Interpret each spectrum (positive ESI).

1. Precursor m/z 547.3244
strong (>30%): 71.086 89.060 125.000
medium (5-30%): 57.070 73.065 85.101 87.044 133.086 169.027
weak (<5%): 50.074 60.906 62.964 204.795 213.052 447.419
Likely formula C24H51O11P ([M+H]+, ion C24H52O11P+). (p = 0.88). RT 10.4 min.
Candidates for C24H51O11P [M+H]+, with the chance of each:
- CCCCCCCCCCOCCOCCOCCOCCOCCOCCOCCOP(=O)(O)O (in silico) (0.21)
- not listed (0.79)
Peak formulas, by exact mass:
- 213.052: C6H14O6P+
- 169.027: C4H10O5P+
- 133.086: C6H13O3+
- 125.000: C2H6O4P+
- 89.060: C4H9O2+
- 87.044: C4H7O2+
- 85.101: C6H13+
- 73.065: C4H9O+
- 71.086: C5H11+
- 57.070: C4H9+

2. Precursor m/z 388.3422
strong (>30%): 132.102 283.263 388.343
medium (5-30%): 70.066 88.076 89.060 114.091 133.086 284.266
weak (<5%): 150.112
[M+H]+ of C22H45NO4; a weak lead is 2-[bis(2-hydroxyethyl)amino]ethyl hexadecanoate, CCCCCCCCCCCCCCCC(=O)OCCN(CCO)CCO or something close to it. Likely class: Fatty Acyls. (p = 0.52). RT 10.6 min.
Candidates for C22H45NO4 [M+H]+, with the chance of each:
- 2-[bis(2-hydroxyethyl)amino]ethyl hexadecanoate, CCCCCCCCCCCCCCCC(=O)OCCN(CCO)CCO (0.41)
- not listed (0.59)
Peak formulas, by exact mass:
- 388.343: C22H46NO4+ (precursor)
- 283.263: C18H35O2+
- 132.102: C6H14NO2+
- 114.091: C6H12NO+
- 88.076: C4H10NO+
- 70.066: C4H8N+

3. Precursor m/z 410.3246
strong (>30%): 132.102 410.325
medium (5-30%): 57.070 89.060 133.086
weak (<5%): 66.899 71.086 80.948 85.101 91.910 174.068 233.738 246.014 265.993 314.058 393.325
[M+Na]+ of C22H45NO4; a weak lead is 2-[bis(2-hydroxyethyl)amino]ethyl hexadecanoate, CCCCCCCCCCCCCCCC(=O)OCCN(CCO)CCO or something close to it. Likely class: Fatty Acyls. This ion alone may not settle the call. (p = 0.66). RT 10.6 min.
Peak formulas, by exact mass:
- 410.325: C22H45NNaO4+ (precursor)
- 132.102: C6H14NO2+
- 85.101: C6H13+
- 71.086: C5H11+
- 57.070: C4H9+

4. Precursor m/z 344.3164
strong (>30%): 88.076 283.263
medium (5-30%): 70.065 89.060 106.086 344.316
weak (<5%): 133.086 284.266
[M+H]+ of C20H41NO3; a weak lead is N,N-bis(2-hydroxyethyl)hexadecanamide, CCCCCCCCCCCCCCCC(=O)N(CCO)CCO or something close to it. Likely class: Fatty Acyls. (p = 0.66). RT 10.6 min.
Candidates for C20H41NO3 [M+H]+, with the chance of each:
- N,N-bis(2-hydroxyethyl)hexadecanamide, CCCCCCCCCCCCCCCC(=O)N(CCO)CCO (0.66)
- 2-(2-hydroxyethylamino)ethyl hexadecanoate, CCCCCCCCCCCCCCCC(=O)OCCNCCO (in silico) (0.04)
- not listed (0.30)
Peak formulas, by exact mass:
- 344.316: C20H42NO3+ (precursor)
- 283.263: C18H35O2+ (C2H7NO lost)
- 106.086: C4H12NO2+
- 88.076: C4H10NO+
- 70.065: C4H8N+

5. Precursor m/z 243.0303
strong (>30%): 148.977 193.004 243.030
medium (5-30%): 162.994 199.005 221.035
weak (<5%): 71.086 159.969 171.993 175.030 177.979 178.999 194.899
Likely metal adduct ion. (p = 0.58). RT 10.4 min.

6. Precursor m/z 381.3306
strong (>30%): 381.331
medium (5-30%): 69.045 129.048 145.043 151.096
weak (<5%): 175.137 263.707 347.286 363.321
Neutral losses: H2O to 363.321. By mass alone: 69.045 C3H5N2+. RT 10.3 min.

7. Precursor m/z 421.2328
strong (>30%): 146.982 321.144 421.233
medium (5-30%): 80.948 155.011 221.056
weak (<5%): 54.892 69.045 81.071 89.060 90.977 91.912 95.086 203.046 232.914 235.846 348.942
Tentatively Tri(butoxyethyl)phosphate, CCCCOCCOP(=O)(OCCOCCCC)OCCOCCCC (C18H39O7P, [M+Na]+). Likely class: Organic phosphoric acids and derivatives. (p = 0.64). RT 10.6 min.
Candidates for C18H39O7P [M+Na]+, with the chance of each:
- Tri(butoxyethyl)phosphate, CCCCOCCOP(=O)(OCCOCCCC)OCCOCCCC (0.68)
- tris[2-(2-methylpropoxy)ethyl] phosphate, CC(C)COCCOP(=O)(OCCOCC(C)C)OCCOCC(C)C (0.16)
- tris[2-[(2-methylpropan-2-yl)oxy]ethyl] phosphate, CC(C)(C)OCCOP(=O)(OCCOC(C)(C)C)OCCOC(C)(C)C (0.04)
- not listed (0.12)
Peak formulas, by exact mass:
- 421.233: C18H39NaO7P+ (precursor)
- 321.144: C12H27NaO6P+
- 146.982: C2H5NaO4P+
- 95.086: C7H11+
- 89.060: C4H9O2+
- 81.071: C6H9+

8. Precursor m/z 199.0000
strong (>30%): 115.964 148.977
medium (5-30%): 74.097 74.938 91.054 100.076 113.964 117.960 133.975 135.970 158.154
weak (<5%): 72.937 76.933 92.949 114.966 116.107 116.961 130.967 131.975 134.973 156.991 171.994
Likely inorganic or metal-containing ion. (p = 0.80). RT 10.4 min.

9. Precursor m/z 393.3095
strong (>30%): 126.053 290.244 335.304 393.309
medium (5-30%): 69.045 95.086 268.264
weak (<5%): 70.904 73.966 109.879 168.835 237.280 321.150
Likely Myristamidopropyl betaine, CCCCCCCCCCCCCC(=O)NCCC[N+](C)(C)CC(=O)[O-] or a close isomer (C21H42N2O3, [M+Na]+). Likely class: Carboxylic acids and derivatives. (p = 0.72). RT 10.4 min.
Candidates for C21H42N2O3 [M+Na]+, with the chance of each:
- Myristamidopropyl betaine, CCCCCCCCCCCCCC(=O)NCCC[N+](C)(C)CC(=O)[O-] (0.72)
- not listed (0.28)
Peak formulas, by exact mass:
- 393.309: C21H42N2NaO3+ (precursor)
- 335.304: C19H40N2NaO+ (C2H2O2 lost)
- 268.264: C17H34NO+
- 126.053: C4H9NNaO2+
- 95.086: C7H11+
- 69.045: C3H5N2+

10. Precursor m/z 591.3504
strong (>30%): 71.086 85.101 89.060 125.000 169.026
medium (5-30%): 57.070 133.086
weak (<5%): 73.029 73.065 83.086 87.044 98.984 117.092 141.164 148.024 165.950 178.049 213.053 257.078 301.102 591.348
Candidate ion formulas, none certain: C26H56O12P+ 0.29; C31H52NaO9+ 0.20. By mass alone: 133.086 C6H13O3+, 89.060 C4H9O2+, 85.101 C6H13+, 71.086 C5H11+, 57.070 C4H9+. Commonly read as 133.086 (polyethylene glycol unit), 89.060 (polyethylene glycol unit), though other structures fit. RT 10.4 min.

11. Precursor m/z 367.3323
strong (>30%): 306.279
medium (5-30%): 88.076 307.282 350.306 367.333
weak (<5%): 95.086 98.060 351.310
[M+H]+ of C22H42N2O2; a weak lead is N-[2-(2-hydroxyethylamino)ethyl]octadeca-9,12-dienamide, CCCCCC=CCC=CCCCCCCCC(=O)NCCNCCO or something close to it. Likely class: Carboximidic acids and derivatives. (p = 0.52). RT 10.4 min.
Candidates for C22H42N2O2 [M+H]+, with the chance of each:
- N-[2-(2-hydroxyethylamino)ethyl]octadeca-9,12-dienamide, CCCCCC=CCC=CCCCCCCCC(=O)NCCNCCO (0.32)
- not listed (0.68)
Peak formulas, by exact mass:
- 367.333: C22H43N2O2+ (precursor)
- 350.306: C22H40NO2+ (NH3 lost)
- 306.279: C20H36NO+ (C2H7NO lost)
- 88.076: C4H10NO+

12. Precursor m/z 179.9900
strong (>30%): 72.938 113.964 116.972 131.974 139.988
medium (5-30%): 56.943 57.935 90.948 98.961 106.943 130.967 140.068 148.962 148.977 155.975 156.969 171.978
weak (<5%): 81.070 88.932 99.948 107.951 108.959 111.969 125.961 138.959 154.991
Likely inorganic or metal-containing ion. (p = 0.80). RT 10.6 min.

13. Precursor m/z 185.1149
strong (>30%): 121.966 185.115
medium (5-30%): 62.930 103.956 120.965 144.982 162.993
Likely inorganic or metal-containing ion. (p = 0.80). RT 10.5 min.

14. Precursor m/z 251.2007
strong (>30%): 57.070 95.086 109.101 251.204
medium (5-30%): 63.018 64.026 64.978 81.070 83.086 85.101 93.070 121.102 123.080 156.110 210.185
Likely formula C16H26O2 ([M+H]+, ion C16H27O2+). (p = 0.77). RT 10.5 min.
Candidates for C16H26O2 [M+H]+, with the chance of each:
- Sclareolide, CC1(C)CCCC2(C)C1CCC1(C)OC(=O)CC12 (0.19)
- CC(C1CCC2OC2(C)C1)C1CCCC2(C)OC12 (0.12)
- not listed (0.69)
Peak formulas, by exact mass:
- 123.080: C8H11O+
- 121.102: C9H13+
- 109.101: C8H13+
- 95.086: C7H11+
- 93.070: C7H9+
- 85.101: C6H13+
- 83.086: C6H11+
- 81.070: C6H9+
- 57.070: C4H9+

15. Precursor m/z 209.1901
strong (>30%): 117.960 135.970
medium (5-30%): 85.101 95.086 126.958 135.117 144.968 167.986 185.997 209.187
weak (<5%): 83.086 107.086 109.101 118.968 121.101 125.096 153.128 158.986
Likely inorganic or metal-containing ion. (p = 0.80). RT 10.4 min.

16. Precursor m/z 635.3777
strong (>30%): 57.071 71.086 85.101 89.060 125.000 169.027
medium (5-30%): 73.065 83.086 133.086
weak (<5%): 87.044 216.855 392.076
Candidate ion formulas, none certain: C33H56NaO10+ 0.22. By mass alone: 133.086 C6H13O3+, 89.060 C4H9O2+, 85.101 C6H13+, 83.086 C6H11+, 73.065 C4H9O+, 71.086 C5H11+, 57.071 C4H9+. Commonly read as 133.086 (polyethylene glycol unit), 89.060 (polyethylene glycol unit), though other structures fit. RT 10.4 min.

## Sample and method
MS platform: Q Exactive
Run type: blank
Project: ONR Primary - Rat - fecal
Repository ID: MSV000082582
